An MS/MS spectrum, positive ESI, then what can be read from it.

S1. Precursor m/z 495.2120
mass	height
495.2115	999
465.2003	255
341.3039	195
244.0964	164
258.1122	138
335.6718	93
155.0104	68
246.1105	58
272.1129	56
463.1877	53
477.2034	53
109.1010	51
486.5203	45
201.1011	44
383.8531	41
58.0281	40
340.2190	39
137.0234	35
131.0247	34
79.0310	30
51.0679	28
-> Neutral losses: H2O to 477.2034, CH2O to 465.2003, CH4O to 463.1877. Fragments with one fitting formula: 109.1010 C8H13+, 58.0281 C2H4NO+. Eluted at 7.0 min.

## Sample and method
Species: Catharanthus roseus
Mass spectrometer: Orbitrap Fusion
Material: leaf
Setting: botanical garden, adult live plants
Title: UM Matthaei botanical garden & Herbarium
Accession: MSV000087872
